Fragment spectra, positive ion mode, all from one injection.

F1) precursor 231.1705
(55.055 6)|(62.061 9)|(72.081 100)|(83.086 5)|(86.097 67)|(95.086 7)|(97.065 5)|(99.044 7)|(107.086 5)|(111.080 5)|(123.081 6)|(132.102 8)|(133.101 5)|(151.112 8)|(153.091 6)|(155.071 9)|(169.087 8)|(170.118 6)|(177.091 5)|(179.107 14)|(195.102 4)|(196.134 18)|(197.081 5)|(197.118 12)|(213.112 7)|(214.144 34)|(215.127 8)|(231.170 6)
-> Likely formula C11H22N2O3 ([M+H]+, ion C11H23N2O3+). Class: Carboxylic acids and derivatives. Estimated probability 0.94. tR 2.6 min.
Structure candidates for C11H22N2O3 [M+H]+, most likely first: 17% Valylleucine, CC(C)CC(NC(=O)C(N)C(C)C)C(=O)O; 11% ValylIsoleucine, CCC(C)C(NC(=O)C(N)C(C)C)C(=O)O; 72% none of these
Annotated peaks: 55.055: C4H7+ loss of C7H16N2O3; 62.061: C2H8NO+ loss of C9H15NO2; 72.081: C4H10N+ loss of C7H13NO3; 83.086: C6H11+ loss of C5H12N2O3; 86.097: C5H12N+ loss of C6H11NO3; 95.086: C7H11+ loss of C4H12N2O3; 97.065: C6H9O+ loss of C5H14N2O2; 99.044: C5H7O2+ loss of C6H16N2O; 107.086: C8H11+ loss of C3H12N2O3; 111.080: C7H11O+ loss of C4H12N2O2; 123.081: C8H11O+ loss of C3H12N2O2; 132.102: C6H14NO2+ loss of C5H9NO; 133.101: C10H13+ loss of CH10N2O3; 151.112: C10H15O+ loss of CH8N2O2; 153.091: C9H13O2+ loss of C2H10N2O; 170.118: C9H16NO2+ loss of C2H7NO; 196.134: C11H18NO2+ loss of H2O + NH3; 214.144: C11H20NO3+ loss of NH3; 231.170: C11H23N2O3+ (precursor)

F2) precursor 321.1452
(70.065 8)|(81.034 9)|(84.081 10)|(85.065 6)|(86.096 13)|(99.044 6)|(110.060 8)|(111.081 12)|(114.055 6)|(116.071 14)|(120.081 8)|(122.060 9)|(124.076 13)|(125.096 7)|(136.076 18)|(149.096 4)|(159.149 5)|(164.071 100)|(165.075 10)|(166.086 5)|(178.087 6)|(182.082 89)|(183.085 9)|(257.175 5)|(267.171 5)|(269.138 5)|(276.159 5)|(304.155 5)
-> Likely formula C16H17NO5 ([M+NH4]+, ion C16H21N2O5+). A better scan would help confirm this. Estimated probability 0.76. tR 2.6 min.
Annotated peaks: 70.065: C4H8N+; 81.034: C5H5O+; 84.081: C5H10N+; 85.065: C5H9O+; 86.096: C5H12N+; 99.044: C5H7O2+; 110.060: C6H8NO+; 111.081: C7H11O+; 114.055: C5H8NO2+; 116.071: C5H10NO2+; 120.081: C8H10N+; 122.060: C7H8NO+ loss of C9H13NO4; 124.076: C7H10NO+ loss of C9H11NO4; 125.096: C8H13O+ loss of C8H8N2O4; 136.076: C8H10NO+ loss of C8H11NO4; 149.096: C10H13O+ loss of C6H8N2O4; 164.071: C9H10NO2+ loss of C7H11NO3; 166.086: C9H12NO2+ loss of C7H9NO3; 178.087: C10H12NO2+ loss of C6H9NO3; 182.082: C9H12NO3+ loss of C7H9NO2

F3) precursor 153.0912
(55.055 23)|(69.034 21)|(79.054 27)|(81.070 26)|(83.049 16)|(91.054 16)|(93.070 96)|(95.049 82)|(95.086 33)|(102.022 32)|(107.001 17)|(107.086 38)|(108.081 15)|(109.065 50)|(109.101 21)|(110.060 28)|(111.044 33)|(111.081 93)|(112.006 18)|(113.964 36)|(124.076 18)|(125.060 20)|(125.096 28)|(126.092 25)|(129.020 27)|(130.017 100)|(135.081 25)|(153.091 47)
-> Likely formula C9H12O2 ([M+H]+, ion C9H13O2+). Estimated probability 0.89. tR 2.6 min.
Annotated peaks: 55.055: C4H7+ loss of C5H6O2; 69.034: C4H5O+ loss of C5H8O; 79.054: C6H7+ loss of C3H6O2; 81.070: C6H9+ loss of C3H4O2; 83.049: C5H7O+ loss of C4H6O; 91.054: C7H7+ loss of C2H6O2; 93.070: C7H9+ loss of C2H4O2; 95.049: C6H7O+ loss of C3H6O; 95.086: C7H11+ loss of C2H2O2; 107.086: C8H11+ loss of CH2O2; 109.065: C7H9O+ loss of C2H4O; 109.101: C8H13+ loss of CO2; 111.044: C6H7O2+ loss of C3H6; 111.081: C7H11O+ loss of C2H2O; 125.060: C7H9O2+ loss of C2H4; 125.096: C8H13O+ loss of CO; 135.081: C9H11O+ loss of H2O; 153.091: C9H13O2+ (precursor)

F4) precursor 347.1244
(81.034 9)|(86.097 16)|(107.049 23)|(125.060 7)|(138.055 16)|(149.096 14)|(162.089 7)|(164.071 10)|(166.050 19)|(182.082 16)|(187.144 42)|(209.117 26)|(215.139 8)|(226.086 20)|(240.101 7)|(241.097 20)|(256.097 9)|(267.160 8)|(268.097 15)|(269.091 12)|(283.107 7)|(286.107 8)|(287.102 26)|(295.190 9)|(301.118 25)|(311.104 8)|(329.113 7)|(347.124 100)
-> Likely formula C17H18N2O6 ([M+H]+, ion C17H19N2O6+). A better scan would help confirm this. Estimated probability 0.71. tR 2.6 min.
Annotated peaks: 81.034: C5H5O+; 86.097: C5H12N+; 107.049: C7H7O+; 125.060: C7H9O2+; 138.055: C7H8NO2+; 149.096: C10H13O+ loss of C7H6N2O5; 164.071: C9H10NO2+ loss of C8H9NO4; 166.050: C8H8NO3+ loss of C9H11NO3; 182.082: C9H12NO3+ loss of C8H7NO3; 226.086: C14H12NO2+ loss of C3H7NO4; 240.101: C15H14NO2+ loss of C2H5NO4; 241.097: C14H13N2O2+ loss of C3H6O4; 256.097: C15H14NO3+ loss of C2H5NO3; 268.097: C16H14NO3+ loss of CH5NO3; 269.091: C12H15NO6+•; 283.107: C16H15N2O3+ loss of CH2O2 + H2O; 286.107: C16H16NO4+ loss of CH3NO2; 287.102: C15H15N2O4+ loss of C2H4O2; 301.118: C16H17N2O4+ loss of CH2O2; 311.104: C17H15N2O4+ loss of 2 H2O; 329.113: C17H17N2O5+ loss of H2O; 347.124: C17H19N2O6+ (precursor)

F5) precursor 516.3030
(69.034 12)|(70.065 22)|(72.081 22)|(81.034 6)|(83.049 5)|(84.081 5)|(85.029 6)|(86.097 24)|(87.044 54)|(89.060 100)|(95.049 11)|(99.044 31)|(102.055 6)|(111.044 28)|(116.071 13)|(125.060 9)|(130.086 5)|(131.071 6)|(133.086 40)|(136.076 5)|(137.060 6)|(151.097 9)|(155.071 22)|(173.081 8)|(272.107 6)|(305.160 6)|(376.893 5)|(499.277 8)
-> Tentative composition C22H46NO12+. Estimated probability 0.70. tR 2.6 min.
Annotated peaks: 69.034: C4H5O+; 81.034: C5H5O+; 83.049: C5H7O+; 85.029: C4H5O2+; 87.044: C4H7O2+; 89.060: C4H9O2+; 95.049: C6H7O+; 99.044: C5H7O2+; 111.044: C6H7O2+; 125.060: C7H9O2+; 131.071: C6H11O3+; 133.086: C6H13O3+; 137.060: C8H9O2+; 151.097: C6H15O4+; 155.071: C8H11O3+; 173.081: C8H13O4+; 499.277: C22H43O12+ loss of NH3

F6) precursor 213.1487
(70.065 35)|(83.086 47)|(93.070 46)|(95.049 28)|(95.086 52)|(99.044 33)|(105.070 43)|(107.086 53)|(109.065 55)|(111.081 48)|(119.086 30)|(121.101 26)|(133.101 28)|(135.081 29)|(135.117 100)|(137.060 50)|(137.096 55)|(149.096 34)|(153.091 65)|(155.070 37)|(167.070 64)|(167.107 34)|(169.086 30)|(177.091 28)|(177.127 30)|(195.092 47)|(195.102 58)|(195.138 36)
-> Precursor loses H2O to 195.138, 2 H2O to 177.127, C2H6O to 167.107. Low-mass fragments fit 155.070 C8H11O3+, 137.096 C9H13O+, 135.117 C10H15+, 121.101 C9H13+, 111.081 C7H11O+, 109.065 C7H9O+, 107.086 C8H11+, 99.044 C5H7O2+, 95.086 C7H11+, 95.049 C6H7O+, 93.070 C7H9+, 83.086 C6H11+. No formula scored well. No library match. tR 2.6 min.

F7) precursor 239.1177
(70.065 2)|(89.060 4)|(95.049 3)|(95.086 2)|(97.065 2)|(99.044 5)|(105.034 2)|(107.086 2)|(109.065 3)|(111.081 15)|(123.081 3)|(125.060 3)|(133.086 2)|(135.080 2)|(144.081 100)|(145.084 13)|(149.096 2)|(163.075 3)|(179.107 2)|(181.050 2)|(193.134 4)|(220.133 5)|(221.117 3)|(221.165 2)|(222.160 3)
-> Tentative composition C15H15N2O+. This spectrum alone may not be enough to confirm it. Estimated probability 0.67. tR 2.6 min.
Annotated peaks: 111.081: C7H11O+ loss of C8H4N2; 144.081: C10H10N+ loss of C5H5NO

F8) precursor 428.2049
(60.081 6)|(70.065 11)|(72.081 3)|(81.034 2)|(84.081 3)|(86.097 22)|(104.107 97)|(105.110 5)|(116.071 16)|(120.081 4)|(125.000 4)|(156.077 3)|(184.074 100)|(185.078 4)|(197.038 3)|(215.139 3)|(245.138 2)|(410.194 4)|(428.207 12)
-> Probably LPC 9:1;O2, C17H34NO9P, as [M+H]+. Estimated probability 0.77. tR 2.6 min.
Annotated peaks: 60.081: C3H10N+; 70.065: C4H8N+; 86.097: C5H12N+; 104.107: C5H14NO+; 116.071: C5H10NO2+; 120.081: C8H10N+; 184.074: C5H15NO4P+; 410.194: C17H33NO8P+ loss of H2O; 428.207: C17H35NO9P+ (precursor)

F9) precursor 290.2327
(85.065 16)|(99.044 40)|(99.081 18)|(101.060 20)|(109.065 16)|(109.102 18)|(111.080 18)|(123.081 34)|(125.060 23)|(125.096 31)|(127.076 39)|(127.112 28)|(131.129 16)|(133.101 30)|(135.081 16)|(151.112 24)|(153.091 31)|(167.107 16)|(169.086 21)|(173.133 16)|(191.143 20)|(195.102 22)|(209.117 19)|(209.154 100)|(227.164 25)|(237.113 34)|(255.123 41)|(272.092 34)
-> Tentative composition C15H32NO4+. Estimated probability 0.61. tR 2.6 min.
Annotated peaks: 85.065: C5H9O+; 99.044: C5H7O2+ loss of C10H25NO2; 99.081: C6H11O+ loss of C9H21NO3; 101.060: C5H9O2+ loss of C10H23NO2; 109.065: C7H9O+ loss of C8H23NO3; 109.102: C8H13+ loss of C7H19NO4; 111.080: C7H11O+ loss of C8H21NO3; 123.081: C8H11O+ loss of C7H21NO3; 125.060: C7H9O2+ loss of C8H23NO2; 125.096: C8H13O+ loss of C7H19NO3; 127.076: C7H11O2+ loss of C8H21NO2; 127.112: C8H15O+ loss of C7H17NO3; 133.101: C10H13+ loss of C5H19NO4; 135.081: C9H11O+ loss of C6H21NO3; 151.112: C10H15O+ loss of C5H17NO3; 153.091: C9H13O2+ loss of C6H19NO2; 173.133: C13H17+ loss of C2H15NO4; 191.143: C13H19O+ loss of C2H13NO3; 209.154: C13H21O2+ loss of C2H11NO2; 227.164: C13H23O3+ loss of C2H9NO

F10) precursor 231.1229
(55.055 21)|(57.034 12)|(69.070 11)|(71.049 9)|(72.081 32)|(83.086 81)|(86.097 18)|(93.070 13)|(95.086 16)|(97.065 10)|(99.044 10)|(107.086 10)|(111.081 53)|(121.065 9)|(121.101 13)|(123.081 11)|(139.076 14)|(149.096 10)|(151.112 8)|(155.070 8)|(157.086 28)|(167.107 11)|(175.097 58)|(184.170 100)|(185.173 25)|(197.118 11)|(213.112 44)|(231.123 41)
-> Precursor loses H2O to 213.112, CH2O2 + H2O to 167.107, C6H10O5 to 69.070. Low-mass fragments fit 157.086 C8H13O3+, 151.112 C10H15O+, 139.076 C8H11O2+, 123.081 C8H11O+, 121.101 C9H13+, 111.081 C7H11O+, 107.086 C8H11+, 99.044 C5H7O2+, 97.065 C6H9O+, 95.086 C7H11+, 93.070 C7H9+, 86.097 C5H12N+, 83.086 C6H11+, 72.081 C4H10N+, 71.049 C4H7O+, 69.070 C5H9+, 57.034 C3H5O+, 55.055 C4H7+. Possible markers: 86.097 (leucine or isoleucine immonium). No formula scored well. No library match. tR 2.6 min.

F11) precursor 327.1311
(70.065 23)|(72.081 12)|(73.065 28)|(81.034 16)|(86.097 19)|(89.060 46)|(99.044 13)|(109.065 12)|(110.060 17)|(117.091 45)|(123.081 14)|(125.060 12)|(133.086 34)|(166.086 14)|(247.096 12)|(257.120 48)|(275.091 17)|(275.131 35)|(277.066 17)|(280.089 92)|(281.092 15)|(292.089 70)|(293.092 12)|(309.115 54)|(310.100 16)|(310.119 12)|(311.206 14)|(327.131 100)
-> Composition C16H20N2NaO4+; not identified further. Another ion of the same compound would help confirm this. tR 2.6 min.

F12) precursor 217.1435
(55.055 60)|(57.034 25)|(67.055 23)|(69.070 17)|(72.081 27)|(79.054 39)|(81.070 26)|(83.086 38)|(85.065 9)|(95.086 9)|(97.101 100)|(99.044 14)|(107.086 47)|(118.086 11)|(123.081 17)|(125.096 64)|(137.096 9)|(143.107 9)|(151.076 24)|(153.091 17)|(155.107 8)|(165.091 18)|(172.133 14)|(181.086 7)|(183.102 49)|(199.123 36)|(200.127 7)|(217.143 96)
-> A weak lead: MG 8:0;O, C11H22O5, [M+H-H2O]+. Estimated probability 0.73. tR 2.6 min.
Annotated peaks: 55.055: C4H7+ loss of C7H14O4; 57.034: C3H5O+ loss of C8H16O3; 67.055: C5H7+ loss of C6H14O4; 69.070: C5H9+ loss of C6H12O4; 79.054: C6H7+ loss of C5H14O4; 81.070: C6H9+ loss of C5H12O4; 83.086: C6H11+ loss of C5H10O4; 85.065: C5H9O+ loss of C6H12O3; 95.086: C7H11+ loss of C4H10O4; 97.101: C7H13+ loss of C4H8O4; 99.044: C5H7O2+ loss of C6H14O2; 107.086: C8H11+ loss of C3H10O4; 123.081: C8H11O+ loss of C3H10O3; 125.096: C8H13O+ loss of C3H8O3; 137.096: C9H13O+ loss of C2H8O3; 143.107: C8H15O2+ loss of C3H6O2; 151.076: C9H11O2+ loss of C2H10O2; 153.091: C9H13O2+ loss of C2H8O2; 155.107: C9H15O2+ loss of C2H6O2; 165.091: C10H13O2+ loss of CH8O2; 183.102: C10H15O3+ loss of CH6O; 217.143: C11H21O4+ (precursor)

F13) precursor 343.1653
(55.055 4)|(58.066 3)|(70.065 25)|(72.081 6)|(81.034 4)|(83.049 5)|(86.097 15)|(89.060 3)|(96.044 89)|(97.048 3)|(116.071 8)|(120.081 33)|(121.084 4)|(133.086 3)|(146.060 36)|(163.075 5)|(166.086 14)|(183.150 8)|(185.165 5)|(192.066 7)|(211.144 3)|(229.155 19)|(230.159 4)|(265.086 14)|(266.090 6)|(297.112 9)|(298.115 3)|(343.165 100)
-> Likely formula C19H22N2O4 ([M+H]+, ion C19H23N2O4+). Class: Carboxylic acids and derivatives. A better scan would help confirm this. Estimated probability 0.80. tR 2.6 min.
Annotated peaks: 55.055: C4H7+; 70.065: C4H8N+; 72.081: C4H10N+; 83.049: C5H7O+; 86.097: C5H12N+; 96.044: C5H6NO+; 116.071: C5H10NO2+; 120.081: C8H10N+; 146.060: C9H8NO+ loss of C10H15NO3; 163.075: C10H11O2+ loss of C9H12N2O2; 166.086: C9H12NO2+ loss of C10H11NO2; 192.066: C10H10NO3+ loss of C9H13NO; 265.086: C17H13O3+ loss of C2H10N2O; 297.112: C18H17O4+ loss of CH6N2; 343.165: C19H23N2O4+ (precursor)

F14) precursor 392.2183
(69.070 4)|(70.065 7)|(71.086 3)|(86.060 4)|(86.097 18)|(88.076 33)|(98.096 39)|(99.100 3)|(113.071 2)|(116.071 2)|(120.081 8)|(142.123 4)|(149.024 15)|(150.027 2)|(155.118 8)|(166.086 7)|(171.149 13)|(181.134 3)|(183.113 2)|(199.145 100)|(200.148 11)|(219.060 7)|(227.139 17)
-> Tentative composition C20H30N3O5+. Estimated probability 0.62. tR 2.7 min.
Annotated peaks: 70.065: C4H8N+; 86.060: C4H8NO+; 86.097: C5H12N+; 88.076: C4H10NO+; 98.096: C6H12N+; 120.081: C8H10N+; 142.123: C8H16NO+; 149.024: C8H5O3+; 155.118: C8H15N2O+; 166.086: C9H12NO2+; 171.149: C9H19N2O+; 199.145: C10H19N2O2+ loss of C10H11NO3; 227.139: C11H19N2O3+ loss of C9H11NO2

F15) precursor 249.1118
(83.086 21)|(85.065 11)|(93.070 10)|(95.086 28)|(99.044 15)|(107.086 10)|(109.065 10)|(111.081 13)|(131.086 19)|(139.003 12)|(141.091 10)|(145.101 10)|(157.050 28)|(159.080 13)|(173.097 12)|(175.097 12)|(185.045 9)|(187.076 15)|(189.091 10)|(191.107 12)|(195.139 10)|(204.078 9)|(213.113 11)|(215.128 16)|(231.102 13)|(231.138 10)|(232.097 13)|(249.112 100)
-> Tentative composition C14H17O4+. Estimated probability 0.63. tR 2.7 min.
Annotated peaks: 83.086: C6H11+ loss of C8H6O4; 85.065: C5H9O+ loss of C9H8O3; 93.070: C7H9+ loss of C7H8O4; 95.086: C7H11+ loss of C7H6O4; 99.044: C5H7O2+ loss of C9H10O2; 107.086: C8H11+ loss of C6H6O4; 109.065: C7H9O+ loss of C7H8O3; 111.081: C7H11O+ loss of C7H6O3; 131.086: C10H11+ loss of C4H6O4; 141.091: C8H13O2+ loss of C6H4O2; 145.101: C11H13+ loss of C3H4O4; 157.050: C7H9O4+ loss of C7H8; 159.080: C11H11O+ loss of C3H6O3; 173.097: C12H13O+ loss of C2H4O3; 187.076: C12H11O2+ loss of C2H6O2; 189.091: C12H13O2+ loss of C2H4O2; 191.107: C12H15O2+ loss of C2H2O2; 204.078: C12H12O3+•; 231.102: C14H15O3+ loss of H2O; 249.112: C14H17O4+ (precursor)

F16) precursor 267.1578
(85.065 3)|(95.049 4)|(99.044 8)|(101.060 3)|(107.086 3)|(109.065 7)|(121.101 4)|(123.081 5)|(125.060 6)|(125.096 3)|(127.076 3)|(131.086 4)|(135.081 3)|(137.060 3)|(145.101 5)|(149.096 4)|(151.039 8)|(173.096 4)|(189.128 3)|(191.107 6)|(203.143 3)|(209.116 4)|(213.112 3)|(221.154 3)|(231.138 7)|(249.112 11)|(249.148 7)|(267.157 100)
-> Precursor loses H2O to 249.148. Low-mass fragments fit 149.096 C10H13O+, 145.101 C11H13+, 135.081 C9H11O+, 131.086 C10H11+, 127.076 C7H11O2+, 125.096 C8H13O+, 125.060 C7H9O2+, 123.081 C8H11O+, 121.101 C9H13+, 109.065 C7H9O+, 107.086 C8H11+, 101.060 C5H9O2+, 99.044 C5H7O2+, 95.049 C6H7O+, 85.065 C5H9O+. No formula scored well. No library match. tR 2.7 min.

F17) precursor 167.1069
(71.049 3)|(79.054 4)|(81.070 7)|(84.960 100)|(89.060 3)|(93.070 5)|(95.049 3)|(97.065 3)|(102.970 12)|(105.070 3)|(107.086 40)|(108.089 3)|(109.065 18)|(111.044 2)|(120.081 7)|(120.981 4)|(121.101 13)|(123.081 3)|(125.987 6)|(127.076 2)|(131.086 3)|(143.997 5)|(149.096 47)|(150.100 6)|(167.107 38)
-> Composition C10H15O2+; not identified further. Estimated probability 1.00. tR 2.7 min.
Annotated peaks: 81.070: C6H9+ loss of C4H6O2; 93.070: C7H9+ loss of C3H6O2; 107.086: C8H11+ loss of C2H4O2; 109.065: C7H9O+ loss of C3H6O; 121.101: C9H13+ loss of CH2O2; 149.096: C10H13O+ loss of H2O; 167.107: C10H15O2+ (precursor)

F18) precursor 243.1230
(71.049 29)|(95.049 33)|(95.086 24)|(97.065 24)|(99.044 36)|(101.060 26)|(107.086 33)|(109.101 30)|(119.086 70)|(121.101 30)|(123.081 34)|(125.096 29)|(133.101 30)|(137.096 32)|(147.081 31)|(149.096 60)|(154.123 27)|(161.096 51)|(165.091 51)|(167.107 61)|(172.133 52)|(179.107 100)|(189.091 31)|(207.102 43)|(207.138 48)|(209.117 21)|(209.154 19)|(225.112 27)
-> Likely formula C12H18O5 ([M+H]+, ion C12H19O5+). Estimated probability 0.89. tR 2.7 min.
Annotated peaks: 71.049: C4H7O+ loss of C8H12O4; 95.049: C6H7O+ loss of C6H12O4; 95.086: C7H11+ loss of C5H8O5; 97.065: C6H9O+ loss of C6H10O4; 99.044: C5H7O2+ loss of C7H12O3; 101.060: C5H9O2+ loss of C7H10O3; 107.086: C8H11+ loss of C4H8O5; 109.101: C8H13+ loss of C4H6O5; 119.086: C9H11+ loss of C3H8O5; 121.101: C9H13+ loss of C3H6O5; 123.081: C8H11O+ loss of C4H8O4; 125.096: C8H13O+ loss of C4H6O4; 133.101: C10H13+ loss of C2H6O5; 137.096: C9H13O+ loss of C3H6O4; 147.081: C10H11O+ loss of C2H8O4; 149.096: C10H13O+ loss of C2H6O4; 161.096: C11H13O+ loss of CH6O4; 165.091: C10H13O2+ loss of C2H6O3; 167.107: C10H15O2+ loss of C2H4O3; 179.107: C11H15O2+ loss of CH2O2 + H2O; 189.091: C12H13O2+ loss of 3 H2O; 207.102: C12H15O3+ loss of 2 H2O; 225.112: C12H17O4+ loss of H2O

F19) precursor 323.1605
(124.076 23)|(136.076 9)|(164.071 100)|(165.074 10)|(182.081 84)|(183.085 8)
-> Tentative composition C16H23N2O5+. Estimated probability 0.51. tR 2.7 min.
Annotated peaks: 124.076: C7H10NO+ loss of C9H13NO4; 136.076: C8H10NO+ loss of C8H13NO4; 164.071: C9H10NO2+ loss of C7H13NO3; 182.081: C9H12NO3+ loss of C7H11NO2

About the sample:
Organism: Homo sapiens
Acquired on: Q Exactive
Study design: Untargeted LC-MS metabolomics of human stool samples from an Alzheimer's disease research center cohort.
Material: stool
Data set: U19 Stanford ADRC Samples
Keywords: metabolomics, stool samples
